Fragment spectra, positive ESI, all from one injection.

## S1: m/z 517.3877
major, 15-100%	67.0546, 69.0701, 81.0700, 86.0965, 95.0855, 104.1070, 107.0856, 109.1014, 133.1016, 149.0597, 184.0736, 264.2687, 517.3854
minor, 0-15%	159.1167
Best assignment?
Low-mass fragments fit 159.1167 C12H15+, 133.1016 C10H13+, 109.1014 C8H13+, 107.0856 C8H11+, 104.1070 C5H14NO+, 95.0855 C7H11+, 86.0965 C5H12N+, 81.0700 C6H9+, 69.0701 C5H9+, 67.0546 C5H7+. Possible markers: 104.1070 (choline). Retention time: 4.8 min.

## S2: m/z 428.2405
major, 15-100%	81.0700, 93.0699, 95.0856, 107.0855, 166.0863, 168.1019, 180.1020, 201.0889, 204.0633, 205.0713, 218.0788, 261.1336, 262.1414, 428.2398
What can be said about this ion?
Ranked ion formulas (unconfirmed): C18H39NO8P+ (score 0.12, explains 100%). Low-mass fragments fit 107.0855 C8H11+, 95.0856 C7H11+, 93.0699 C7H9+, 81.0700 C6H9+. Retention time: 3.9 min.

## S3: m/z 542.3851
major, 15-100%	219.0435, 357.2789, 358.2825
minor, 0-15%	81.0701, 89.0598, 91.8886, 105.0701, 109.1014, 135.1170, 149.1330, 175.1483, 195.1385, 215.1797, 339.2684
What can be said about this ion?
Ranked ion formulas (unconfirmed): C33H52NO5+ (score 0.52, explains 80%). Under C33H52NO5+: fragment formulas: 357.2789 C24H37O2+, 339.2684 C24H35O+, 215.1797 C16H23+, 195.1385 C12H19O2+, 175.1483 C13H19+, 149.1330 C11H17+, 135.1170 C10H15+, 109.1014 C8H13+, 105.0701 C8H9+, 81.0701 C6H9+. Retention time: 6.5 min.

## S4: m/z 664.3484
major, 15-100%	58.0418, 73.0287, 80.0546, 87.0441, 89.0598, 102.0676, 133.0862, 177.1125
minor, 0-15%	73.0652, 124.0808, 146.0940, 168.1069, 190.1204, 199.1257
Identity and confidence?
Low-mass fragments fit 133.0862 C6H13O3+, 89.0598 C4H9O2+, 87.0441 C4H7O2+, 73.0652 C4H9O+, 73.0287 C3H5O2+. Possible markers: 133.0862 (polyethylene glycol unit), 89.0598 (polyethylene glycol unit). Retention time: 4.3 min.

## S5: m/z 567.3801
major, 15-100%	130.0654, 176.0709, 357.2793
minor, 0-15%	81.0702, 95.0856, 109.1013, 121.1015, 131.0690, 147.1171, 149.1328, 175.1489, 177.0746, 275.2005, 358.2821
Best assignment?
Tentative composition C34H51N2O5+. Retention time: 6.2 min.
Peaks:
81.0702 C6H9+
95.0856 C7H11+
109.1013 C8H13+
121.1015 C9H13+
130.0654 C9H8N+
147.1171 C11H15+
149.1328 C11H17+
175.1489 C13H19+
176.0709 C10H10NO2+
275.2005 C18H27O2+
357.2793 C24H37O2+

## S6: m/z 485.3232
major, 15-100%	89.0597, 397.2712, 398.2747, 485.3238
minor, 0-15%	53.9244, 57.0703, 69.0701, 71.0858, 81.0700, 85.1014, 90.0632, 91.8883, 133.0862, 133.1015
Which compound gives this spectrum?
C28H46NaO5+; most likely C28H46O5 as [M+Na]+. No structure assigned. Retention time: 6.2 min.
Peaks:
57.0703 C4H9+
69.0701 C5H9+
71.0858 C5H11+
81.0700 C6H9+
85.1014 C6H13+
133.1015 C10H13+
397.2712 C24H38NaO3+ (loss of C4H8O2)
485.3238 C28H46NaO5+ (precursor)

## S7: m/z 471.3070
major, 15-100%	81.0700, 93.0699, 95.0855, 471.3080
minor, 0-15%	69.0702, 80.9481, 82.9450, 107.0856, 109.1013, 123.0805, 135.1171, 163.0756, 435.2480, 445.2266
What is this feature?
Tentative composition C27H44NaO5+. Another ion of the same compound would help confirm this. Retention time: 4.7 min.
Peaks:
69.0702 C5H9+
81.0700 C6H9+
93.0699 C7H9+
95.0855 C7H11+
107.0856 C8H11+
109.1013 C8H13+
123.0805 C8H11O+
135.1171 C10H15+
163.0756 C10H11O2+
471.3080 C27H44NaO5+ (precursor)

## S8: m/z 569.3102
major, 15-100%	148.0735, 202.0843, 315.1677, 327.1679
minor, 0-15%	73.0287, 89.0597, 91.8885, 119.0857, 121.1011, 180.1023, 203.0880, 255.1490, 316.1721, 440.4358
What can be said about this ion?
Tentative composition C32H42N4NaO4+. Retention time: 4.4 min.
Peaks:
73.0287 C3H5O2+
119.0857 C9H11+
121.1011 C9H13+
148.0735 C7H11NNaO+
180.1023 C10H14NO2+
202.0843 C10H13NNaO2+
255.1490 C16H19N2O+
315.1677 C16H24N2NaO3+
327.1679 C17H24N2NaO3+

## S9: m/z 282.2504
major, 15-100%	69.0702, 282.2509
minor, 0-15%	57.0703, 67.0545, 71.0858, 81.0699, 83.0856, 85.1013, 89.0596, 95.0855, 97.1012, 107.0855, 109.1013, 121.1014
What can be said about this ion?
Low-mass fragments fit 85.1013 C6H13+, 81.0699 C6H9+, 71.0858 C5H11+, 69.0702 C5H9+, 67.0545 C5H7+, 57.0703 C4H9+. Retention time: 5.9 min.

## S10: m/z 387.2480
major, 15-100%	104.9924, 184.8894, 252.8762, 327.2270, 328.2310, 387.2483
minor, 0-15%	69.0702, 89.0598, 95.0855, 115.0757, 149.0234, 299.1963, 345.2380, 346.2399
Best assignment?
Mass differences fit C2H4O2 to 327.2270. Low-mass fragments fit 115.0757 C6H11O2+, 89.0598 C4H9O2+, 69.0702 C5H9+. Retention time: 6.7 min.

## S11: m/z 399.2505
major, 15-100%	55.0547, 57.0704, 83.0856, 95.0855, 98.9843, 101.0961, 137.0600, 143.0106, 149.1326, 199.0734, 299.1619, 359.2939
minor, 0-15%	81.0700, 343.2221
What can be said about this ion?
Tentatively Tri(butoxyethyl)phosphate, CCCCOCCOP(=O)(OCCOCCCC)OCCOCCCC (C18H39O7P, [M+H]+). Retention time: 5.6 min.
Peaks:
55.0547 C4H7+
57.0704 C4H9+
81.0700 C6H9+
83.0856 C6H11+
95.0855 C7H11+
98.9843 H4O4P+
101.0961 C6H13O+
137.0600 C8H9O2+
143.0106 C2H8O5P+
149.1326 C11H17+
199.0734 C6H16O5P+
299.1619 C12H28O6P+
Ranked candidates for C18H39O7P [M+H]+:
Tri(butoxyethyl)phosphate, CCCCOCCOP(=O)(OCCOCCCC)OCCOCCCC (0.65)
tris[2-(2-methylpropoxy)ethyl] phosphate, CC(C)COCCOP(=O)(OCCOCC(C)C)OCCOCC(C)C (0.03)
tris(2-butan-2-yloxyethyl) phosphate, CCC(C)OCCOP(=O)(OCCOC(C)CC)OCCOC(C)CC (0.03)
other (0.29)

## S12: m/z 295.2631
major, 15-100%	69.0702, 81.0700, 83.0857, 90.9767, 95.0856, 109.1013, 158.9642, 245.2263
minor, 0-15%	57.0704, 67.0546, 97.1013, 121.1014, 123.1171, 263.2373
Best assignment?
The ion is C19H35O2+. Likely class: Fatty Acyls. Retention time: 6.4 min.
Peaks:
57.0704 C4H9+
67.0546 C5H7+
69.0702 C5H9+
81.0700 C6H9+
83.0857 C6H11+
95.0856 C7H11+
97.1013 C7H13+
109.1013 C8H13+
121.1014 C9H13+
123.1171 C9H15+
245.2263 C18H29+ (loss of CH6O2)
263.2373 C18H31O+ (loss of CH4O)

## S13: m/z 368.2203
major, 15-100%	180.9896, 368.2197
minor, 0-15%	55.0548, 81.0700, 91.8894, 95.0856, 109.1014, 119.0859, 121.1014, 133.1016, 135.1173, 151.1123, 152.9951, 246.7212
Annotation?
Tentative composition C18H35KNO4+. Another ion of the same compound would help confirm this. Retention time: 4.9 min.
Peaks:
55.0548 C4H7+
81.0700 C6H9+
95.0856 C7H11+
109.1014 C8H13+
119.0859 C9H11+
121.1014 C9H13+
133.1016 C10H13+
135.1173 C10H15+
151.1123 C10H15O+
152.9951 C5H6KO3+
180.9896 C6H6KO4+
368.2197 C18H35KNO4+ (precursor)

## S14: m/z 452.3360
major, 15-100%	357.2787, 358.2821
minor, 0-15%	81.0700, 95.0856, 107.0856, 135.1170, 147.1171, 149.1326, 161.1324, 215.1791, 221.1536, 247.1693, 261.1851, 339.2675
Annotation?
Tentatively CC(=O)OC1CC2CC(O)CCC2(C)C2CCC3(C)C(C(C)CCC(=O)O)CCC3C12 or a related isomer (C26H42O5, [M+NH4]+). Likely class: Steroids and steroid derivatives. Retention time: 5.7 min.
Peaks:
81.0700 C6H9+
95.0856 C7H11+
107.0856 C8H11+
135.1170 C10H15+
147.1171 C11H15+
149.1326 C11H17+
161.1324 C12H17+
215.1791 C16H23+
221.1536 C14H21O2+
247.1693 C16H23O2+
261.1851 C17H25O2+
339.2675 C24H35O+
357.2787 C24H37O2+ (loss of C2H9NO3)
Ranked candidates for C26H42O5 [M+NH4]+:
CC(=O)OC1CCC2(C)C(CCC3C2CC(O)C2(C)C(C(C)CCC(=O)O)CCC32)C1 (0.25)
CC(=O)OC1CCC2(C)C(C1)CC(O)C1C2CCC2(C)C(C(C)CCC(=O)O)CCC12 (0.13)
CC(=O)OC1CC2CC(O)CCC2(C)C2CCC3(C)C(C(C)CCC(=O)O)CCC3C12 (0.13)
CC(=O)OC1CC2C(CCC3CC(O)CCC32C)C2CCC(C(C)CCC(=O)O)C12C (0.07)
other (0.42)

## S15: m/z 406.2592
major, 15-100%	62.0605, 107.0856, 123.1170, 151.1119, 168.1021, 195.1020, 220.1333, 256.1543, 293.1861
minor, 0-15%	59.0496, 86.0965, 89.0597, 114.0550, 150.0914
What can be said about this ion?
Tentative composition C23H36NO5+. Retention time: 3.1 min.
Peaks:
59.0496 C3H7O+
62.0605 C2H8NO+
86.0965 C5H12N+
107.0856 C8H11+
114.0550 C5H8NO2+
123.1170 C9H15+
150.0914 C9H12NO+
151.1119 C10H15O+
168.1021 C9H14NO2+
195.1020 C11H15O3+
220.1333 C13H18NO2+
256.1543 C13H22NO4+

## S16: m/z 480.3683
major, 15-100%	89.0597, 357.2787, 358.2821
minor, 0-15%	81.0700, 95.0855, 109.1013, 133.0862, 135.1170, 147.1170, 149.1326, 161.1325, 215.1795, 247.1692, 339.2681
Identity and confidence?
Tentative composition C28H50NO5+. Much of the strong signal is not assigned to this ion. Retention time: 6.2 min.

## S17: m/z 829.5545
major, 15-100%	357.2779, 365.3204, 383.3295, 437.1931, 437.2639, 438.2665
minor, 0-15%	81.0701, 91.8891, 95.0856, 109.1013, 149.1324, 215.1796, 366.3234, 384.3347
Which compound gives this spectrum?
Low-mass fragments fit 149.1324 C11H17+, 109.1013 C8H13+, 95.0856 C7H11+, 81.0701 C6H9+. Retention time: 5.0 min.

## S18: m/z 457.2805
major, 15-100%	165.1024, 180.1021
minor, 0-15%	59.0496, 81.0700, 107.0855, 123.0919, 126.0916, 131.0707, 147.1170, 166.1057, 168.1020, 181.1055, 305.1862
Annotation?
Tentative composition C25H37N4O4+. Retention time: 3.8 min.
Peaks:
59.0496 C3H7O+
81.0700 C6H9+
107.0855 C8H11+
123.0919 C7H11N2+
126.0916 C7H12NO+
131.0707 C6H11O3+
147.1170 C11H15+
165.1024 C9H13N2O+
168.1020 C9H14NO2+
180.1021 C10H14NO2+
305.1862 C17H25N2O3+

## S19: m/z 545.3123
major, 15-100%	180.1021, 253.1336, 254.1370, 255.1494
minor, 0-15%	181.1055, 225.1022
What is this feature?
Ranked ion formulas (unconfirmed): C32H41N4O4+ (score 0.14, explains 98%). Retention time: 5.9 min.

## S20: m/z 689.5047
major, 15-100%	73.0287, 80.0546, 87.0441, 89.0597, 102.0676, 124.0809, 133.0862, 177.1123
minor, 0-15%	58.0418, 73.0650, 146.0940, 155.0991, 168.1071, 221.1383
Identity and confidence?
Low-mass fragments fit 133.0862 C6H13O3+, 89.0597 C4H9O2+, 87.0441 C4H7O2+, 73.0650 C4H9O+, 73.0287 C3H5O2+. Possible markers: 133.0862 (polyethylene glycol unit), 89.0597 (polyethylene glycol unit). Retention time: 4.2 min.

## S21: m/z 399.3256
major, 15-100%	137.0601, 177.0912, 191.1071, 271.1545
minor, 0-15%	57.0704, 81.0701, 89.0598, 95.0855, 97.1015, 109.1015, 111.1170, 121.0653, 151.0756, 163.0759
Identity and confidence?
Tentatively CC(C)=CCCC(C)=CCCC(C)CCCC1(C)CCc2cc(O)cc(C)c2O1 or a related isomer (C27H42O2, [M+H]+). Likely class: Prenol lipids. Retention time: 5.5 min.
Peaks:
57.0704 C4H9+
81.0701 C6H9+
95.0855 C7H11+
97.1015 C7H13+
109.1015 C8H13+
111.1170 C8H15+
121.0653 C8H9O+
137.0601 C8H9O2+
151.0756 C9H11O2+
163.0759 C10H11O2+
177.0912 C11H13O2+
191.1071 C12H15O2+
Ranked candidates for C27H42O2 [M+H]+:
CC(C)=CCCC(C)=CCCC(C)CCCC1(C)CCc2cc(O)cc(C)c2O1 (0.42)
other (0.58)

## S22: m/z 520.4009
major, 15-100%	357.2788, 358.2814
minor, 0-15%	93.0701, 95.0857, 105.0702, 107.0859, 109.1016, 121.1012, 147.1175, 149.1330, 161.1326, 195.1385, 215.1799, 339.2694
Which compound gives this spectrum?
Tentative composition C31H54NO5+. Retention time: 6.8 min.
Peaks:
93.0701 C7H9+
95.0857 C7H11+
105.0702 C8H9+
107.0859 C8H11+
109.1016 C8H13+
121.1012 C9H13+
147.1175 C11H15+
149.1330 C11H17+
161.1326 C12H17+
195.1385 C12H19O2+
215.1799 C16H23+
357.2788 C24H37O2+
Ranked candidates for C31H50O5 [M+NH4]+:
CC(CCC(=O)O)C1CCC2C3CCC4CC(OC(=O)C5CCCCC5)CCC4(C)C3CC(O)C12C (in silico) (0.07)
CC(CCC(=O)O)C1CCC2C3C(O)CC4CC(OC(=O)C5CCCCC5)CCC4(C)C3CCC12C (in silico) (0.05)
other (0.88)

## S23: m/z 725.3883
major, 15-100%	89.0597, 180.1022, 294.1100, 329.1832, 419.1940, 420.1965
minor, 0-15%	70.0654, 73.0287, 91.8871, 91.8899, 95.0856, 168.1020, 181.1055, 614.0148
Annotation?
Low-mass fragments fit 95.0856 C7H11+, 89.0597 C4H9O2+, 73.0287 C3H5O2+, 70.0654 C4H8N+. Possible markers: 89.0597 (polyethylene glycol unit). Retention time: 3.7 min.

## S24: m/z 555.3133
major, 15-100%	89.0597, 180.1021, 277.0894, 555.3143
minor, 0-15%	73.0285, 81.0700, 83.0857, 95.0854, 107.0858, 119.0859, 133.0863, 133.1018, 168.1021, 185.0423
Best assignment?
C27H48NaO10+; most likely C27H48O10 as [M+Na]+. No structure assigned. This scan alone may not settle the call. Retention time: 4.2 min.
Peaks:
73.0285 C3H5O2+
81.0700 C6H9+
83.0857 C6H11+
89.0597 C4H9O2+
95.0854 C7H11+
107.0858 C8H11+
119.0859 C9H11+
133.0863 C6H13O3+
133.1018 C10H13+
185.0423 C6H10NaO5+
277.0894 C9H18NaO8+
555.3143 C27H48NaO10+ (precursor)

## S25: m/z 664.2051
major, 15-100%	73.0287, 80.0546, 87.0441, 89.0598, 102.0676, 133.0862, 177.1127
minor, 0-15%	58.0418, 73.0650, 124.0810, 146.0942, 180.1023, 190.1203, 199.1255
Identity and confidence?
Low-mass fragments fit 133.0862 C6H13O3+, 89.0598 C4H9O2+, 87.0441 C4H7O2+, 73.0650 C4H9O+, 73.0287 C3H5O2+. Possible markers: 133.0862 (polyethylene glycol unit), 89.0598 (polyethylene glycol unit). Retention time: 4.4 min.

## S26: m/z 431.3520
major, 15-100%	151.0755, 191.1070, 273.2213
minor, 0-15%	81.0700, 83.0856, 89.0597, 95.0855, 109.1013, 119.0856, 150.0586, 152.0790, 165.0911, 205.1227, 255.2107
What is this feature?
C28H47O3+; most likely C28H46O3 as [M+H]+. No structure assigned. Likely class: Prenol lipids. Retention time: 5.8 min.
Peaks:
81.0700 C6H9+
83.0856 C6H11+
95.0855 C7H11+
109.1013 C8H13+
119.0856 C9H11+
151.0755 C9H11O2+
165.0911 C10H13O2+
191.1070 C12H15O2+
205.1227 C13H17O2+
255.2107 C19H27+
273.2213 C19H29O+
Ranked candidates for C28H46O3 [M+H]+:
Cc1c(O)cc2c(c1C)OC(C)(CCCC(C)CCCC(C)CCC1OC1(C)C)CC2 (in silico) (0.06)
Cc1c(O)cc2c(c1C)OC(C)(CCCC(C)CCCC(C)CCCC(C)C=O)CC2 (in silico) (0.06)
Cc1cc(O)c(C)c2c1OC(C)(CCCC(C)CCCC(C)CCC1OC1(C)C)CC2 (in silico) (0.03)
other (0.85)

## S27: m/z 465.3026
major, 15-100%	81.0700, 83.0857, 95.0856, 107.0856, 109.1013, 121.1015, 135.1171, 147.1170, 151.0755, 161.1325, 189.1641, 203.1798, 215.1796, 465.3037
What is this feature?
C27H45O4S+; most likely C27H48O6S as [M+H-2H2O]+. No structure assigned. Likely class: Steroids and steroid derivatives. Retention time: 5.1 min.
Peaks:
81.0700 C6H9+
83.0857 C6H11+
95.0856 C7H11+
107.0856 C8H11+
109.1013 C8H13+
121.1015 C9H13+
135.1171 C10H15+
147.1170 C11H15+
151.0755 C9H11O2+
161.1325 C12H17+
189.1641 C14H21+
203.1798 C15H23+
215.1796 C16H23+
465.3037 C27H45O4S+ (precursor)
Ranked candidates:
CC(CCCC(C)C1CCC2C3C(O)CC4CC(O)CCC4(C)C3CCC12C)COS(=O)(=O)O as [M+H-2H2O]+ (in silico) (0.10)
CC(C)=CCCC(C)C1CCC2C3CC=C4CC(OS(=O)(=O)O)CCC4(C)C3CCC12C as [M+H]+ (0.07)
CC(C)C(CCC(C)C1CCC2C3C(O)CC4CC(O)CCC4(C)C3CCC12C)OS(=O)(=O)O as [M+H-2H2O]+ (0.05)
other (0.78)

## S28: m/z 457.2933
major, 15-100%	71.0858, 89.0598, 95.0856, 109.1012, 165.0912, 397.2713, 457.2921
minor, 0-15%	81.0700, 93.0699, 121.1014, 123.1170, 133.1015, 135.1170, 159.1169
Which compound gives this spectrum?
C26H42NaO5+; most likely C26H42O5 as [M+Na]+. No structure assigned. Retention time: 5.8 min.
Peaks:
71.0858 C5H11+
81.0700 C6H9+
93.0699 C7H9+
95.0856 C7H11+
109.1012 C8H13+
121.1014 C9H13+
123.1170 C9H15+
133.1015 C10H13+
135.1170 C10H15+
159.1169 C12H15+
165.0912 C10H13O2+
397.2713 C24H38NaO3+ (loss of C2H4O2)
457.2921 C26H42NaO5+ (precursor)

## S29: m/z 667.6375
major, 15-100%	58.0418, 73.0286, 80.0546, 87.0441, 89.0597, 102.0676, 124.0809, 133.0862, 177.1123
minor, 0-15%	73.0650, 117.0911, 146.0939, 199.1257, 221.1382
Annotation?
Low-mass fragments fit 133.0862 C6H13O3+, 117.0911 C6H13O2+, 89.0597 C4H9O2+, 87.0441 C4H7O2+, 73.0650 C4H9O+, 73.0286 C3H5O2+. Possible markers: 133.0862 (polyethylene glycol unit), 89.0597 (polyethylene glycol unit). Retention time: 4.1 min.

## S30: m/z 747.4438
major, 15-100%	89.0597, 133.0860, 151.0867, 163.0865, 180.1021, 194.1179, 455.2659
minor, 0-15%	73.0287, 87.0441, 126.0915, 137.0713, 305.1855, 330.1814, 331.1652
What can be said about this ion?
Ranked ion formulas (unconfirmed): C40H63N2O11+ (score 0.12, explains 92%). Low-mass fragments fit 151.0867 C8H11N2O+, 137.0713 C7H9N2O+, 133.0860 C6H13O3+, 126.0915 C7H12NO+, 89.0597 C4H9O2+, 87.0441 C4H7O2+, 73.0287 C3H5O2+. Possible markers: 133.0860 (polyethylene glycol unit), 89.0597 (polyethylene glycol unit). Retention time: 4.3 min.

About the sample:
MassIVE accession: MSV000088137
